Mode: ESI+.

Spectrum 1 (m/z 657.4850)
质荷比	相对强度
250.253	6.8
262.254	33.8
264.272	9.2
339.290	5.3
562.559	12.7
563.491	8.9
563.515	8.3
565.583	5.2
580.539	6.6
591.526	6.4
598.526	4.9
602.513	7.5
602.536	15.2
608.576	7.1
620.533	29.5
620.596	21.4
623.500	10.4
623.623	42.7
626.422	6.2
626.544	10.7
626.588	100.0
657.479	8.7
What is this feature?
Ion formula probably C39H70KO5+. This ion alone may not settle the call. Some main peaks are unassigned, so the spectrum may be mixed. It comes off at 7.7 min.

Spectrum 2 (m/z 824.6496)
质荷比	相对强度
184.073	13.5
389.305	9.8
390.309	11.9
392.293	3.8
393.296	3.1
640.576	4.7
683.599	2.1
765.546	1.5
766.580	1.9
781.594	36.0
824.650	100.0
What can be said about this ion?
Ion formula probably C48H91NO7P+. This scan alone may not settle the call. (p = 0.69). It comes off at 7.7 min.
Peak assignments: 824.650 precursor | 781.594 C45H84NO7P+• | 766.580 C44H81NO7P+ | 683.599 C45H79O4+ | 640.576 C39H79NO3P+ | 389.305 C25H41O3+ | 184.073 C5H15NO4P+

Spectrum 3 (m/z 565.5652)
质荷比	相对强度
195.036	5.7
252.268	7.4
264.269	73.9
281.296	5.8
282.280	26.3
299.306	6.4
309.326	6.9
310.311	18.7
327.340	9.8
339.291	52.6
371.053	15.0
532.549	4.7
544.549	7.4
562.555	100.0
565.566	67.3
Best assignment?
Ion formula probably C36H73N2O2+. It comes off at 7.7 min.

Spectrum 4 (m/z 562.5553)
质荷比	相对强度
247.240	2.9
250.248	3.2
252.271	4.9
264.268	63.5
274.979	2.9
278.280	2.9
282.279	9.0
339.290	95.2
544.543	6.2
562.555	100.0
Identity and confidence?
Ion formula C37H72NO2+; adduct and structure open. It comes off at 7.7 min.

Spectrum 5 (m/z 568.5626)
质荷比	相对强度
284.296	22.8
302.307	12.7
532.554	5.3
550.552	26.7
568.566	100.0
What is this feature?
Lipid Cer 36:0;O2 (C36H73NO3, [M+H]+); chains and positions are not fixed. (p = 0.92). It comes off at 7.7 min.
Peak assignments: 568.566 precursor | 302.307 C18H40NO2+ | 284.296 C18H38NO+

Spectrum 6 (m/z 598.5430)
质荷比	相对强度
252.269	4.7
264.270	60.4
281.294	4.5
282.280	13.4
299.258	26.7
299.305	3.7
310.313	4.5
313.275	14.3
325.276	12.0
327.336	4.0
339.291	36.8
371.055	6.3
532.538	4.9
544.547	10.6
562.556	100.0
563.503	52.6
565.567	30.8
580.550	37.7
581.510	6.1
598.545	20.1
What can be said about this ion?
Ion formula C36H72NO5+; adduct and structure open. Likely class: Glycerolipids. (p = 1.00). It comes off at 7.7 min.
Peak assignments: 598.545 precursor | 563.503 C36H67O4+ | 339.291 C21H39O3+ | 313.275 C19H37O3+ | 299.258 C18H35O3+ | 282.280 C18H36NO+ | 264.270 C18H34N+ | 252.269 C17H34N+

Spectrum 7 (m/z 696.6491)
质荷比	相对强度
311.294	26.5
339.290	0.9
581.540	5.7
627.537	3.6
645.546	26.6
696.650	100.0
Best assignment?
Ion formula probably C43H86NO5+. (p = 0.63). It comes off at 7.8 min.
Peak assignments: 696.650 precursor | 311.294 C20H39O2+

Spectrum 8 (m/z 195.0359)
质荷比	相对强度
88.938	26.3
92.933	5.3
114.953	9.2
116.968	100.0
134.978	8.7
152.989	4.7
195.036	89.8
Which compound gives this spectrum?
Reads as inorganic or metal-containing ion. (p = 0.80). It comes off at 7.9 min.

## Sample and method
Source: Rattus norvegicus
Preparation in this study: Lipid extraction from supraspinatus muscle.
Setting: right shoulder
Material: supraspinatus muscle
Time: 10 days after surgery
Health: rotator cuff tear
Data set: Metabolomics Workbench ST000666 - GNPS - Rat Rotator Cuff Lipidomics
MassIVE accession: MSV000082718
